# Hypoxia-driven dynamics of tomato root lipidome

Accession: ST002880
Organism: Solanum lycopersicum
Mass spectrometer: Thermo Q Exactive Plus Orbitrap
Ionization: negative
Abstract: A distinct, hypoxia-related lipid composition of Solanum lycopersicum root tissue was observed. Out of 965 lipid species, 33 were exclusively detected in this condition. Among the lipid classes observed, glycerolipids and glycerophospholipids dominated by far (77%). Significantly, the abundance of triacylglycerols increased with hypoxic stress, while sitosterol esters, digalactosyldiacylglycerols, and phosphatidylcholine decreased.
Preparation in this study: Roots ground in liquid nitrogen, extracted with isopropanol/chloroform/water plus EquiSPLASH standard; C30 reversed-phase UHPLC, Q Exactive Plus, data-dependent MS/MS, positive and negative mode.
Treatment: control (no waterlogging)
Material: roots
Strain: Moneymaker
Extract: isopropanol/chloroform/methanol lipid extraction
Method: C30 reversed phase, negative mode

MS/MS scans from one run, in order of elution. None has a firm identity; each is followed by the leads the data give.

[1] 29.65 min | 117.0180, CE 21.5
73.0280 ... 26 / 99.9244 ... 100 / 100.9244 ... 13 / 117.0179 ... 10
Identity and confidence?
Likely inorganic or metal-containing ion. The spectrum may be mixed.

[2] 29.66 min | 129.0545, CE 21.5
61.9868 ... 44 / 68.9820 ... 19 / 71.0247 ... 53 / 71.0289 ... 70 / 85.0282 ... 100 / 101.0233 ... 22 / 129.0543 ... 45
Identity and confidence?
No formula scored well. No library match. The spectrum may be mixed.

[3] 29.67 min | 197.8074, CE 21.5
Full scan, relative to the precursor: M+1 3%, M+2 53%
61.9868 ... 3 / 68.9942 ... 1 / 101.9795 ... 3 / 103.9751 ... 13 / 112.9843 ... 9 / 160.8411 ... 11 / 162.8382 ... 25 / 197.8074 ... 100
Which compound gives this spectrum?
Likely inorganic or metal-containing ion.

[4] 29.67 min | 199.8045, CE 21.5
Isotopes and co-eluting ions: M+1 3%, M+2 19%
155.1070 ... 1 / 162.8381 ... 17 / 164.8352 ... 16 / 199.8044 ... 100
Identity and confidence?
Likely inorganic or metal-containing ion. A better scan would help confirm this.

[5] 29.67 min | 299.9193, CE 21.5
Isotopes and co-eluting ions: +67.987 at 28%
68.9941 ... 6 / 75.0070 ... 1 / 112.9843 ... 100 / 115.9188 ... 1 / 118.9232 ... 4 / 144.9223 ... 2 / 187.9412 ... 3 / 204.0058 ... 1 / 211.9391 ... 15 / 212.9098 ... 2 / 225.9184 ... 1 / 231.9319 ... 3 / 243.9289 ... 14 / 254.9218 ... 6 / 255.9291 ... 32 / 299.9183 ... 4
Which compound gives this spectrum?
Likely inorganic or metal-containing ion.

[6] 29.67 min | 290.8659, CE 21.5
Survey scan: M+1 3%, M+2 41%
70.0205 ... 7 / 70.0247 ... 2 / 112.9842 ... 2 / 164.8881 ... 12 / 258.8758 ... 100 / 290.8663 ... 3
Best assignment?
Likely inorganic or metal-containing ion. A better scan would help confirm this.

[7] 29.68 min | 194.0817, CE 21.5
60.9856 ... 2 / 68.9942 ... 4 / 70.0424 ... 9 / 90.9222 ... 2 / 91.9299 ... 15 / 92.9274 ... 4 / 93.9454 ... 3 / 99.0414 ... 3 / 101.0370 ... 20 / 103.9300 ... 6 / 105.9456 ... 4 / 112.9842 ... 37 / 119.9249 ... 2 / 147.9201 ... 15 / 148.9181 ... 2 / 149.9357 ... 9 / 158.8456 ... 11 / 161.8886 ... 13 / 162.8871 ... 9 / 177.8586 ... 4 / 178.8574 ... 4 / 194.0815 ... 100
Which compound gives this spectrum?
Likely inorganic or metal-containing ion. A better scan would help confirm this. The spectrum may be mixed.

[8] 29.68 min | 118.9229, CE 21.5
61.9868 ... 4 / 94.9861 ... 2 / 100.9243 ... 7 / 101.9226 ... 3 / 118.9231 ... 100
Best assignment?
Likely inorganic or metal-containing ion. The spectrum may be mixed.

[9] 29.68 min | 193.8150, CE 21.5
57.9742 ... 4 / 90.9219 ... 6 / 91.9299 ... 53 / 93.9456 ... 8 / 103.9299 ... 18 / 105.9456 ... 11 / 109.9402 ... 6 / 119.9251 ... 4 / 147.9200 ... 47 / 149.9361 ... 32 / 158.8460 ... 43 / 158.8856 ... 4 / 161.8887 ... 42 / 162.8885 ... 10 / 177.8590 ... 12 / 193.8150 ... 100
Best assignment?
Likely inorganic or metal-containing ion. The spectrum may be mixed.

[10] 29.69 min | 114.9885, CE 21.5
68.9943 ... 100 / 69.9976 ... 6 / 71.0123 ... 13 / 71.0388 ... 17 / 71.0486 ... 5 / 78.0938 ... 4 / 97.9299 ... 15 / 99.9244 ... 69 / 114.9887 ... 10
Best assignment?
Likely inorganic or metal-containing ion. A better scan would help confirm this. The spectrum may be mixed.

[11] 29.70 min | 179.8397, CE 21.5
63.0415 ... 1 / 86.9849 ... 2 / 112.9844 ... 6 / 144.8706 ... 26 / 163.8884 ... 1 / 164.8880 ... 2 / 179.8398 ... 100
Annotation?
Likely inorganic or metal-containing ion.

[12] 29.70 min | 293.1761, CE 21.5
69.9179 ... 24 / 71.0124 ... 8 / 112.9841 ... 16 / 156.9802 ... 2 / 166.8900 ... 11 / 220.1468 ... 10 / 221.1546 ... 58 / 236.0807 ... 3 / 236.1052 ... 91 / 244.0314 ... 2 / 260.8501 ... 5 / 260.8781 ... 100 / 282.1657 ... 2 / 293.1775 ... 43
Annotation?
C17H25O4-; most likely C17H26O4 as [M-H]-. No structure assigned. The spectrum may be mixed.

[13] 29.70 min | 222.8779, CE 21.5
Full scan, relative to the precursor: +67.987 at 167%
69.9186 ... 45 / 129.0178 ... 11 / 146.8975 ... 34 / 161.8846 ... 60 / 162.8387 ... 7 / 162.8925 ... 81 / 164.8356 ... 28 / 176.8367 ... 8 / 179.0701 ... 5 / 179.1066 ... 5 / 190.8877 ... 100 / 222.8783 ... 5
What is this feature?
Likely inorganic or metal-containing ion.

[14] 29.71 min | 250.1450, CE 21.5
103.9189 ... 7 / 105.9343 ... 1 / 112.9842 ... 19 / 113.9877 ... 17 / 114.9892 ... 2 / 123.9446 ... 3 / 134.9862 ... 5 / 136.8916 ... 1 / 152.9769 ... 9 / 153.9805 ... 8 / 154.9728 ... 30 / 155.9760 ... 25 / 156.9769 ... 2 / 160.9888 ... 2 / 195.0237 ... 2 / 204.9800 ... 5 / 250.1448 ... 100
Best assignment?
Likely inorganic or metal-containing ion. The spectrum may be mixed.

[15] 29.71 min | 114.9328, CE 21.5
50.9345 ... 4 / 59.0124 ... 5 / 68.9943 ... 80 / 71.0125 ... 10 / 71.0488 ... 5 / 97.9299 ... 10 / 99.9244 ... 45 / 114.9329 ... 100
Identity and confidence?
Likely inorganic or metal-containing ion. A better scan would help confirm this. The spectrum may be mixed.

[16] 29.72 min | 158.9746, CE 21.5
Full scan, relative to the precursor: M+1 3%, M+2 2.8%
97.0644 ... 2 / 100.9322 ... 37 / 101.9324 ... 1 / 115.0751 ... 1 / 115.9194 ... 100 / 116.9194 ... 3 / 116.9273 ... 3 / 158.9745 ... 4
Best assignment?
Likely inorganic or metal-containing ion.

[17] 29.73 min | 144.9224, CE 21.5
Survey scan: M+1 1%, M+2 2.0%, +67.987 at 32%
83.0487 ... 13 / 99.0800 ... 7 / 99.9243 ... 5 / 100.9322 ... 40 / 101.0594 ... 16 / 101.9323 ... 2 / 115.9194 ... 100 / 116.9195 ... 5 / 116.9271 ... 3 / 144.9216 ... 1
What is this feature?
Likely inorganic or metal-containing ion.

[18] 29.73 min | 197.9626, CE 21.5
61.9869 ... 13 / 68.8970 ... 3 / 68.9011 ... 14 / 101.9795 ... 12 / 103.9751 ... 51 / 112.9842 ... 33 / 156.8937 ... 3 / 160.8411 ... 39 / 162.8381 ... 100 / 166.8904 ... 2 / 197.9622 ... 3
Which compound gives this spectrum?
Likely inorganic or metal-containing ion. The spectrum may be mixed.

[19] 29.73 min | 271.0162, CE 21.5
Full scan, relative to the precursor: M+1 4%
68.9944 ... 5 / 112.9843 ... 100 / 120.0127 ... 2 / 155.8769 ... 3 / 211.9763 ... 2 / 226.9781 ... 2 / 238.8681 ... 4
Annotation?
Likely inorganic or metal-containing ion.

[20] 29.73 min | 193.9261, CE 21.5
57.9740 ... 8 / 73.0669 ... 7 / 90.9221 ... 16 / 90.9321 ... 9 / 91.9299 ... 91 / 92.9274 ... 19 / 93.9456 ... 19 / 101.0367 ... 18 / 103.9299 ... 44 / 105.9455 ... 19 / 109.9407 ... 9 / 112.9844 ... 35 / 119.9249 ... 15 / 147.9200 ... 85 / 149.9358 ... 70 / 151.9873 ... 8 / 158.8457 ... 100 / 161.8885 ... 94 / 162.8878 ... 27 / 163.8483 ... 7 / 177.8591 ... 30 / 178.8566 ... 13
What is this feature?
Likely inorganic or metal-containing ion. The spectrum may be mixed.

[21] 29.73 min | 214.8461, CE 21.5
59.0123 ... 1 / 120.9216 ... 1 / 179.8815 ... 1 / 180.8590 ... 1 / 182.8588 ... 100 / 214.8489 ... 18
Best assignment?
Likely inorganic or metal-containing ion. A better scan would help confirm this. The spectrum may be mixed.

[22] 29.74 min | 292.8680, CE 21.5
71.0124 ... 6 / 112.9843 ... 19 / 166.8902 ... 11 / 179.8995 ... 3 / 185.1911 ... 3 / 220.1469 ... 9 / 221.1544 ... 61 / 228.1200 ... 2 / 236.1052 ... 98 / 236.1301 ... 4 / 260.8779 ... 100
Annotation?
Likely inorganic or metal-containing ion. A better scan would help confirm this. The spectrum may be mixed.
